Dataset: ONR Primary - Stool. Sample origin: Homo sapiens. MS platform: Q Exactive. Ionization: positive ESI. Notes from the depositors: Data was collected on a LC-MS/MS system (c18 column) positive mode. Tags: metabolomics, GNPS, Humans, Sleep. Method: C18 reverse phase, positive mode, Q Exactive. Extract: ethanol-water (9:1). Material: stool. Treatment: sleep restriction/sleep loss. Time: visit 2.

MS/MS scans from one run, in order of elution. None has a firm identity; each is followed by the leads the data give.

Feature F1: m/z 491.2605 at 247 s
[[81.0700 82] "C6H9+", [95.0490 97] "C6H7O+", [95.0850 90] "C7H11+", [99.0441 126] "C5H7O2+", [109.1007 100] "C8H13+", [111.0803 93] "C7H11O+", [123.0803 107] "C8H11O+", [125.0963 88] "C8H13O+", [127.1119 79] "C8H15O+", [137.0594 119] "C8H9O2+", [137.0957 119] "C9H13O+", [139.0760 86] "C8H11O2+", [151.0754 105] "C9H11O2+", [159.1165 78] "C12H15+", [165.0901 100] "C10H13O2+", [225.1101 85] "C10H18NaO4+", [251.1252 83] "C12H20NaO4+", [491.2612 999] "precursor"]
Interpretation: Best ion formula, uncertain: C25H40NaO8+. Confidence 0.57.

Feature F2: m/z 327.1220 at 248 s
[[81.0699 249] "C6H9+", [91.0543 382] "C7H7+", [93.0699 228] "C7H9+", [95.0855 305] "C7H11+", [97.0648 239] "C6H9O+", [107.0491 123] "C7H7O+", [107.0855 223] "C8H11+", [109.0646 223] "C7H9O+", [109.1011 133] "C8H13+", [119.0491 299] "C8H7O+", [123.0805 369] "C8H11O+", [137.0594 265] "C8H9O2+", [145.1005 120] "C11H13+", [151.0389 363] "C8H7O3+", [155.1069 219], [163.1118 528] "C11H15O+", [249.1841 355], [327.1216 999] "precursor"]
Interpretation: Best ion formula, uncertain: C19H19O5+. Confidence 0.90.

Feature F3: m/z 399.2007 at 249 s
[[81.0699 405] "C6H9+", [83.0857 327] "C6H11+", [93.0699 322] "C7H9+", [97.1012 732] "C7H13+", [99.0442 297] "C5H7O2+", [107.0855 354] "C8H11+", [109.0646 452] "C7H9O+", [109.1011 276] "C8H13+", [111.0440 288] "C6H7O2+", [125.0959 999] "C8H13O+", [127.0755 285] "C7H11O2+", [137.0597 901] "C8H9O2+", [155.0701 435] "C8H11O3+", [173.0811 297] "C8H13O4+", [183.0999 397], [189.1126 429] "C9H17O4+", [227.1284 272] "C12H19O4+", [239.1250 418]]
Interpretation: Best ion formula, uncertain: C20H31O8+. Confidence 0.61.
Chance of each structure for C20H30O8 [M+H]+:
  O=C(O)C1CCCCC1C(=O)OCCCCOC(=O)C1CCCCC1C(=O)O 0.14
  none of these 0.86

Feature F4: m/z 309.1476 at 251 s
[[79.0544 434] "C6H7+", [81.0700 450] "C6H9+", [93.0697 573] "C7H9+", [95.0855 572] "C7H11+", [99.0439 524] "C5H7O2+", [105.0697 499] "C8H9+", [107.0491 781] "C7H7O+", [107.0854 427] "C8H11+", [119.0856 497] "C9H11+", [123.0803 411] "C8H11O+", [133.0647 858] "C9H9O+", [137.0595 999] "C8H9O2+", [161.0590 472] "C10H9O2+", [162.0675 745] "C10H10O2+•", [163.0754 430] "C10H11O2+", [235.0754 779] "C16H11O2+", [291.1952 913], [309.1464 746] "precursor"]
Interpretation: Best ion formula, uncertain: C20H21O3+. Confidence 0.56.

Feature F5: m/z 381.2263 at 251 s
[[71.0493 193] "C4H7O+", [95.0492 157] "C6H7O+", [95.0855 91] "C7H11+", [107.0854 155] "C8H11+", [109.0648 165] "C7H9O+", [109.1009 99] "C8H13+", [111.0804 180] "C7H11O+", [123.0805 159] "C8H11O+", [125.0959 233] "C8H13O+", [127.1113 357] "C8H15O+", [133.1012 142] "C10H13+", [135.0804 102] "C9H11O+", [149.0960 180] "C10H13O+", [155.1064 263] "C9H15O2+", [163.1118 167] "C11H15O+", [175.1114 153] "C12H15O+", [212.0921 160], [381.2254 999] "precursor"]
Interpretation: Best ion formula, uncertain: C21H33O6+. A better scan would help confirm this. Confidence 0.71.

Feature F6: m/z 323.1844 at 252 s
[[71.0494 169] "C4H7O+", [81.0699 272] "C6H9+", [83.0492 169] "C5H7O+", [93.0698 164] "C7H9+", [95.0853 155] "C7H11+", [99.0439 315] "C5H7O2+", [99.0802 137] "C6H11O+", [107.0855 300] "C8H11+", [109.0648 416] "C7H9O+", [111.0805 141] "C7H11O+", [125.0597 149] "C7H9O2+", [135.0802 312] "C9H11O+", [149.0962 264] "C10H13O+", [151.1108 216] "C10H15O+", [153.0911 426] "C9H13O2+", [165.0910 150] "C10H13O2+", [305.1741 403] "C18H25O4+", [323.1837 999] "precursor"]
Interpretation: Ion formula C18H27O5+; adduct and structure open. A better scan would help confirm this. Confidence 0.95.

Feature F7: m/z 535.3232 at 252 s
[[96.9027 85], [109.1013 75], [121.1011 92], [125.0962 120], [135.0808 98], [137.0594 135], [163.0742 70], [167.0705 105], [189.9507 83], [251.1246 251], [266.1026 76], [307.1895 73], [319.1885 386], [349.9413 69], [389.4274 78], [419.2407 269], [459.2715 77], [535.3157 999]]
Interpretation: Fragments with one fitting formula: 167.0705 C9H11O3+, 135.0808 C9H11O+, 125.0962 C8H13O+, 121.1011 C9H13+, 109.1013 C8H13+.

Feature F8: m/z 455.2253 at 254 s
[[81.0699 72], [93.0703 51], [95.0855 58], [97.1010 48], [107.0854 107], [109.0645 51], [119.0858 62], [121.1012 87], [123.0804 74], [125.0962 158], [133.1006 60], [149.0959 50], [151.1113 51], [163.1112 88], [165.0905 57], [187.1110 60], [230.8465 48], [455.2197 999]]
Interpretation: Fragments with one fitting formula: 151.1113 C10H15O+, 149.0959 C10H13O+, 133.1006 C10H13+, 125.0962 C8H13O+, 123.0804 C8H11O+, 121.1012 C9H13+, 119.0858 C9H11+, 109.0645 C7H9O+, 107.0854 C8H11+, 97.1010 C7H13+, 95.0855 C7H11+, 93.0703 C7H9+, 81.0699 C6H9+. Candidate ion formulas, none certain: C23H35O9+ (96% of fragment height).
